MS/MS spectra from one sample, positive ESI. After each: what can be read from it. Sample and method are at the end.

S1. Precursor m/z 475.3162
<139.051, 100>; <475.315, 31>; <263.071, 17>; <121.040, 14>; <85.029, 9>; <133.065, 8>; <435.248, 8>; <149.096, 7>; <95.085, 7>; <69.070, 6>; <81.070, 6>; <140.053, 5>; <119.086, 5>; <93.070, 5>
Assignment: Fragments with one fitting formula: 149.096 C10H13O+, 139.051 C6H7N2O2+, 119.086 C9H11+, 95.085 C7H11+, 85.029 C4H5O2+, 81.070 C6H9+, 69.070 C5H9+. Candidate ion formulas, none certain: C27H43N2O5+ (62% of fragment height). RT 4.7 min.

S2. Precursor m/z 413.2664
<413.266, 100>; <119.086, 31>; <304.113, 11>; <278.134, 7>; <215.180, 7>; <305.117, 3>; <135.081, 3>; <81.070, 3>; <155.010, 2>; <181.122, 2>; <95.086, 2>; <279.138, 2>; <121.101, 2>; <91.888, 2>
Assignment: C24H38NaO4+; most likely C24H38O4 as [M+Na]+. No structure assigned. A better scan would help confirm this. Confidence 0.90. RT 4.7 min.
Fragment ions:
- 81.070 = C6H9+
- 95.086 = C7H11+
- 119.086 = C9H11+
- 121.101 = C9H13+
- 135.081 = C9H11O+
- 181.122 = C11H17O2+
- 215.180 = C16H23+
- 413.266 = C24H38NaO4+ (precursor)
Possible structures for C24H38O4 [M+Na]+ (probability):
- 0.46 Apocholic acid, CC(CCC(=O)O)C1CCC2=C3CCC4CC(O)CCC4(C)C3CC(O)C21C
- 0.12 7alpha-hydroxy-3-oxo-5beta-cholan-24-oate, CC(CCC(=O)O)C1CCC2C3C(O)CC4CC(=O)CCC4(C)C3CCC12C
- 0.11 CC(CCC(=O)O)C1CCC2C3CC(=O)C4CC(O)CCC4(C)C3CCC12C
- 0.03 COC(=O)CC(C)C1CCC2C3C(O)CC4CC(=O)CCC4(C)C3CCC12C
- 0.28 something else

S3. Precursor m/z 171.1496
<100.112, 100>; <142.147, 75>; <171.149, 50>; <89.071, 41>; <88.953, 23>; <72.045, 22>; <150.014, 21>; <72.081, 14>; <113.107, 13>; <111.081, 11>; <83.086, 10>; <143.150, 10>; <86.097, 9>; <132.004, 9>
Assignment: C9H19N2O+; most likely C9H18N2O as [M+H]+. No structure assigned. Confidence 0.83. RT 4.7 min.
Fragment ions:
- 72.045 = C3H6NO+ (C6H13N lost)
- 72.081 = C4H10N+ (C5H9NO lost)
- 83.086 = C6H11+ (C3H8N2O lost)
- 86.097 = C5H12N+ (C4H7NO lost)
- 89.071 = C3H9N2O+ (C6H10 lost)
- 100.112 = C6H14N+ (C3H5NO lost)
- 111.081 = C7H11O+ (C2H8N2 lost)
- 113.107 = C6H13N2+ (C3H6O lost)
- 171.149 = C9H19N2O+ (precursor)

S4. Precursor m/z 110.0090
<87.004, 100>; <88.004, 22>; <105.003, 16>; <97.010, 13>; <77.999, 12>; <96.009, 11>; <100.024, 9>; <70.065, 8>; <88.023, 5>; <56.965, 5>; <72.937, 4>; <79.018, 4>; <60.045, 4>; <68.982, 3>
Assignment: Likely magnesium adduct ion: MgC3H4NO2+. Confidence 0.94. RT 4.7 min.

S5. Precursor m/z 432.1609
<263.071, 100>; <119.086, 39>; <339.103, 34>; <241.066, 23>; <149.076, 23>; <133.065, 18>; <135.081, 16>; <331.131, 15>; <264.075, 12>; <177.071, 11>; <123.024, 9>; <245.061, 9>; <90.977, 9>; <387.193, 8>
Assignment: Best ion formula, uncertain: C26H23FNO4+. Confidence 0.59. RT 4.7 min.
Fragment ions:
- 119.086 = C9H11+
- 123.024 = C7H4FO+
- 133.065 = C9H9O+
- 135.081 = C9H11O+
- 149.076 = C10H10F+
- 177.071 = C11H10FO+
- 245.061 = C14H10FO3+

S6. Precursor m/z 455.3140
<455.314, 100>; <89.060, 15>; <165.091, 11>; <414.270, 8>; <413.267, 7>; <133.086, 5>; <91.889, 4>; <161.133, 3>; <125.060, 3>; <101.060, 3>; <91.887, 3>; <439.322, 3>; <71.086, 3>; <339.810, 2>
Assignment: Best ion formula, uncertain: C27H44NaO4+. Another ion of the same compound would help confirm this. Confidence 0.56. RT 4.7 min.
Fragment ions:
- 71.086 = C5H11+
- 101.060 = C5H9O2+
- 125.060 = C7H9O2+
- 161.133 = C12H17+
- 165.091 = C10H13O2+
- 413.267 = C24H38NaO4+ (C3H6 lost)
- 455.314 = C27H44NaO4+ (precursor)

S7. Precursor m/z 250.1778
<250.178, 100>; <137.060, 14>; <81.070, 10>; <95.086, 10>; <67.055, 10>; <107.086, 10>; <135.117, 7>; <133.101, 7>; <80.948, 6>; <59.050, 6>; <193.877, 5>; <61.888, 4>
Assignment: C13H25NNaO2+; most likely C13H25NO2 as [M+Na]+. No structure assigned. Another ion of the same compound would help confirm this. Confidence 0.78. RT 4.7 min.
Fragment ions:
- 59.050 = C3H7O+
- 67.055 = C5H7+
- 81.070 = C6H9+
- 95.086 = C7H11+
- 107.086 = C8H11+
- 133.101 = C10H13+
- 135.117 = C10H15+
- 250.178 = C13H25NNaO2+ (precursor)

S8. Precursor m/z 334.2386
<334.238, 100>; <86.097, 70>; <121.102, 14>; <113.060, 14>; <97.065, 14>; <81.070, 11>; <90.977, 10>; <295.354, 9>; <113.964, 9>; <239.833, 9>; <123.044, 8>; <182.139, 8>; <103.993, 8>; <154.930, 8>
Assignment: Best ion formula, uncertain: C20H32NO3+. A better scan would help confirm this. Confidence 0.85. RT 4.8 min.
Fragment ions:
- 81.070 = C6H9+
- 86.097 = C5H12N+
- 97.065 = C6H9O+
- 113.060 = C6H9O2+
- 121.102 = C9H13+
- 123.044 = C7H7O2+
- 334.238 = C20H32NO3+ (precursor)

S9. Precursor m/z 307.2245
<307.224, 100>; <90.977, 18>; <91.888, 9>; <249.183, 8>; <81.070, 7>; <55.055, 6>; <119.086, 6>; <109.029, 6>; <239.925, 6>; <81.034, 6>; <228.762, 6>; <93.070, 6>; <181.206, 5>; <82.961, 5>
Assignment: Best ion formula, uncertain: C17H32NaO3+. May be an in-source fragment. RT 4.8 min.

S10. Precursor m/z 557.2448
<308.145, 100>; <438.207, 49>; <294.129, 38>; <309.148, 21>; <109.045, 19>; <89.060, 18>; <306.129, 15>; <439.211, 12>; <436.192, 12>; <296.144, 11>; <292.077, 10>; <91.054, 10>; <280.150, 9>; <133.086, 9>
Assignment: C33H34FN2O5+; most likely C33H33FN2O5 as [M+H]+. No structure assigned. Confidence 0.85. RT 4.8 min.
Fragment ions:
- 91.054 = C7H7+
- 109.045 = C7H6F+
- 280.150 = C19H19FN+
Possible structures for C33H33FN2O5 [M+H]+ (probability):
- 0.16 CC(C)C1(C(=O)Nc2ccccc2)C(=O)N(CCC2CC(O)CC(=O)O2)C(c2ccc(F)cc2)=C1c1ccccc1
- 0.05 CC(C)c1c(OC(=O)Nc2ccccc2)c(-c2ccccc2)c(-c2ccc(F)cc2)n1CCC1CC(O)CC(=O)O1
- 0.03 CC(C)c1c(C(=O)Nc2ccccc2)c(-c2ccccc2O)c(-c2ccc(F)cc2)n1CCC1CC(O)CC(=O)O1 (in silico)
- 0.76 something else

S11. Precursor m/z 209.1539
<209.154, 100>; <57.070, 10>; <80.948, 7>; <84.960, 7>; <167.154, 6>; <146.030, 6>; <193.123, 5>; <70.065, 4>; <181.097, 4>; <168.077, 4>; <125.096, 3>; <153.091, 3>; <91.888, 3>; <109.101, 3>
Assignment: Losses from the precursor: C4H8 to 153.091. Fragments with one fitting formula: 167.154 C10H19N2+, 125.096 C8H13O+, 109.101 C8H13+, 57.070 C4H9+. RT 4.8 min.

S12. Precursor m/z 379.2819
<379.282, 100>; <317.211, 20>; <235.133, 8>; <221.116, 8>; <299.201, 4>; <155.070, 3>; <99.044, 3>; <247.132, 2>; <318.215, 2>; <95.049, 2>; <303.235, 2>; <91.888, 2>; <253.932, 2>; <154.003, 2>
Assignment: Fragments with one fitting formula: 155.070 C8H11O3+, 99.044 C5H7O2+, 95.049 C6H7O+. RT 4.8 min.

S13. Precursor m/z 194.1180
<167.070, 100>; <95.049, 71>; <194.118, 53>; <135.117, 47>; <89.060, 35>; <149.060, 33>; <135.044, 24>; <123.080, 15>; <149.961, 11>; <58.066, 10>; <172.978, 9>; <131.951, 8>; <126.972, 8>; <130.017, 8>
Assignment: Best ion formula, uncertain: C11H16NO2+. May be an in-source fragment. Confidence 0.55. RT 4.9 min.
Fragment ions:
- 58.066 = C3H8N+
- 95.049 = C6H7O+ (C5H9NO lost)
- 123.080 = C8H11O+ (C3H5NO lost)
- 135.044 = C8H7O2+ (C3H9N lost)
- 135.117 = C10H15+ (CHNO2 lost)
- 149.060 = C9H9O2+ (C2H7N lost)
- 194.118 = C11H16NO2+ (precursor)

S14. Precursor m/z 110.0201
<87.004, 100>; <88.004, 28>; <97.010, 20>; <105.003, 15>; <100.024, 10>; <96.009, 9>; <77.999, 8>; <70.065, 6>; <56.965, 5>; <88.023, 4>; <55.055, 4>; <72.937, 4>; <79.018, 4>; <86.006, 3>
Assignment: Likely magnesium adduct ion: MgC2H4N3O+. Confidence 0.91. RT 4.9 min.

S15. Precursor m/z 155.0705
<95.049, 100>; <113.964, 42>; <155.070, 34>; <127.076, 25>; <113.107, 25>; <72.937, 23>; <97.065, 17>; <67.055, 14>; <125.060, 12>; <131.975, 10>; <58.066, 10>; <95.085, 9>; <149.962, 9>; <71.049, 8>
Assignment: C8H11O3+; most likely C8H10O3 as [M+H]+. No structure assigned. Confidence 0.72. RT 4.9 min.
Fragment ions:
- 67.055 = C5H7+ (C3H4O3 lost)
- 71.049 = C4H7O+ (C4H4O2 lost)
- 95.049 = C6H7O+ (C2H4O2 lost)
- 97.065 = C6H9O+ (C2H2O2 lost)
- 125.060 = C7H9O2+ (CH2O lost)
- 127.076 = C7H11O2+ (CO lost)
- 155.070 = C8H11O3+ (precursor)

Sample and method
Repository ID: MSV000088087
